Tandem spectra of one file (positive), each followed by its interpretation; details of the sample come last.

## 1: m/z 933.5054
m/z: 70.0652; Int: 10000 [C4H8N+] | m/z: 72.0808; Int: 415 [C4H10N+] | m/z: 86.0964; Int: 1842 [C5H12N+] | m/z: 120.0809; Int: 1365 [C8H10N+] | m/z: 127.0867; Int: 1669 [C6H11N2O+] | m/z: 132.0805; Int: 569 [C9H10N+] | m/z: 145.0611; Int: 554 [C5H9N2O3+] | m/z: 155.0816; Int: 1556 [C7H11N2O2+] | m/z: 172.1084; Int: 350 | m/z: 224.1024; Int: 557 [C10H14N3O3+] | m/z: 229.1338; Int: 464 [C14H17N2O+] | m/z: 242.1130; Int: 474 [C10H16N3O4+] | m/z: 245.2515; Int: 341 | m/z: 254.1117; Int: 338 | m/z: 498.1292; Int: 324 | m/z: 729.4061; Int: 422 | m/z: 802.4001; Int: 418 [C38H56N7O12+] | m/z: 933.5023; Int: 552 [C43H69N10O13+ (precursor)].
ID: Likely formula C43H68N10O13 ([M+H]+, ion C43H69N10O13+). Confidence 0.77. RT = 4.7 min

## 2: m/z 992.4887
m/z: 70.0652; Int: 10000 [C4H8N+] | m/z: 72.0808; Int: 1013 [C4H10N+] | m/z: 84.0447; Int: 2527 [C4H6NO+] | m/z: 84.0490; Int: 534 | m/z: 86.0964; Int: 1334 [C5H12N+] | m/z: 101.0709; Int: 1259 [C4H9N2O+] | m/z: 120.0809; Int: 4995 [C8H10N+] | m/z: 127.0869; Int: 2534 [C6H11N2O+] | m/z: 132.0800; Int: 742 [C9H10N+] | m/z: 155.0817; Int: 1265 [C7H11N2O2+] | m/z: 169.0600; Int: 841 [C7H9N2O3+] | m/z: 183.1495; Int: 3757 [C10H19N2O+] | m/z: 205.0969; Int: 586 [C11H13N2O2+] | m/z: 211.1441; Int: 947 [C11H19N2O2+] | m/z: 222.1272; Int: 430 [C16H16N+] | m/z: 459.2640; Int: 978 [C29H35N2O3+].
ID: Ion formula probably C52H66N9O11+. Confidence 0.61. RT = 4.4 min

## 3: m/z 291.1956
m/z: 55.9987; Int: 574 | m/z: 67.0540; Int: 687 [C5H7+] | m/z: 71.0857; Int: 632 [C5H11+] | m/z: 79.0541; Int: 1003 [C6H7+] | m/z: 81.0697; Int: 575 [C6H9+] | m/z: 93.0699; Int: 1340 [C7H9+] | m/z: 99.0810; Int: 547 [C6H11O+] | m/z: 119.0852; Int: 587 [C9H11+] | m/z: 123.0437; Int: 1130 [C7H7O2+] | m/z: 166.0859; Int: 750 | m/z: 193.1224; Int: 10000 [C12H17O2+ (loss of C6H10O)] | m/z: 202.0544; Int: 673 | m/z: 238.1236; Int: 571 | m/z: 256.0002; Int: 537 | m/z: 273.1832; Int: 591 | m/z: 291.1943; Int: 1615 [C18H27O3+ (precursor)].
ID: Composition C18H27O3+; not identified further. This scan alone may not settle the call. Confidence 0.92. RT = 7.2 min

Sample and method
Species: Mus musculus
MS platform: Q Exactive
Study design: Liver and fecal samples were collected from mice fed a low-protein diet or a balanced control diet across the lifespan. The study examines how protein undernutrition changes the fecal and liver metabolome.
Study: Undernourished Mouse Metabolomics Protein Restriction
